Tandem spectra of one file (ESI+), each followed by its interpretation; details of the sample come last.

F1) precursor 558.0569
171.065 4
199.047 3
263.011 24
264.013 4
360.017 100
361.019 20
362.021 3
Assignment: Candidate ion formulas, none certain: C27H18ClNNaO9+, score 0.11. It comes off at 2.6 min.

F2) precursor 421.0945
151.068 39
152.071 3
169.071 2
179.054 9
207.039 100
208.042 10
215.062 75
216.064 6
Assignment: Candidate ion formulas, none certain: C14H22N4O7PS+, score 0.10. It comes off at 2.9 min.

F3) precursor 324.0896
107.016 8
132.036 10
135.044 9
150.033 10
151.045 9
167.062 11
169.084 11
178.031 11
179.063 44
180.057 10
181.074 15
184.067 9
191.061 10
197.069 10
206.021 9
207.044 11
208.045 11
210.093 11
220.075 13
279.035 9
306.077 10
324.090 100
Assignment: Losses from the precursor: H2O to 306.077, C6H10O4 to 178.031. It comes off at 3.0 min.

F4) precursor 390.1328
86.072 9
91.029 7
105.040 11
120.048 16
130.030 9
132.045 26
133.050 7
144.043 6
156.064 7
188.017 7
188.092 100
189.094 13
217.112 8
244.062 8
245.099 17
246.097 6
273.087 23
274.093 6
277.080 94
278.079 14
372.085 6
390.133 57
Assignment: Candidate ion formulas, none certain: C15H24N3O7S+, score 0.10. It comes off at 3.1 min.

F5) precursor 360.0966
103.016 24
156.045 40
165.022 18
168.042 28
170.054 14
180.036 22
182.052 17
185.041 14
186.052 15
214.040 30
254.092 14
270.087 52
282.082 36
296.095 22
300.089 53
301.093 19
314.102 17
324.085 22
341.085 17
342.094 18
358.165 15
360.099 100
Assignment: Losses from the precursor: C6H10O4 to 214.040. It comes off at 3.2 min.

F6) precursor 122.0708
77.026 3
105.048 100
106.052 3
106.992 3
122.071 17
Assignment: Likely formula C6H7N3 ([M+H]+, ion C6H8N3+). It comes off at 3.3 min.

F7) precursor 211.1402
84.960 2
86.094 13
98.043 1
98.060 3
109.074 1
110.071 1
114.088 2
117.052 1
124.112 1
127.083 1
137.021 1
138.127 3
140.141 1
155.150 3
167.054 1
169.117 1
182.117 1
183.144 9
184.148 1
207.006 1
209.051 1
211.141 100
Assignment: Losses from the precursor: CO to 183.144. It comes off at 3.7 min.

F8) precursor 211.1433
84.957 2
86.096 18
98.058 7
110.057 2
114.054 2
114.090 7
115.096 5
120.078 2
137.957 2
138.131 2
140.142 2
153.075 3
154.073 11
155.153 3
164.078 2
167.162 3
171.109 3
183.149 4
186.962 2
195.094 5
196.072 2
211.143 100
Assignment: [M+H]+ of C11H18N2O2; a weak lead is Cyclo(proline-leucine), CC(C)CC1NC(=O)C2CCCN2C1=O or something close to it. Class: Carboxylic acids and derivatives. Confidence 0.60. It comes off at 3.7 min.
Assigned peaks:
  211.143 precursor
  183.149 C10H19N2O+ (CO lost)
  155.153 C9H19N2+ (C2O2 lost)
  140.142 C9H18N+ (C2HNO2 lost)
  114.090 C6H12NO+ (C5H7NO lost)
  114.054 C5H8NO2+ (C6H11N lost)
  98.058 C5H8NO+
  86.096 C5H12N+
Possible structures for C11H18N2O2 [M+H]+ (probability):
  0.39 Cyclo(proline-leucine), CC(C)CC1NC(=O)C2CCCN2C1=O
  0.06 CCCCC1NC(=O)C2CCCN2C1=O
  0.55 other

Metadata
Species named by the depositors: Escherichia coli
Acquired on: maXis 4G
Preparation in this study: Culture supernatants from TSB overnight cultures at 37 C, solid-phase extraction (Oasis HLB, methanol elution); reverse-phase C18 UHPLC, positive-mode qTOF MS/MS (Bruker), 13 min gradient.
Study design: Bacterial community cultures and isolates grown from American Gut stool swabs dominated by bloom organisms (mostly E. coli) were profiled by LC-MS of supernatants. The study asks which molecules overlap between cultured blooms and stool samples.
Sample metadata: extract: solid-phase extraction, methanol eluate; medium: tryptic soy broth; material: culture supernatant
Project: AMG Bloom Attack
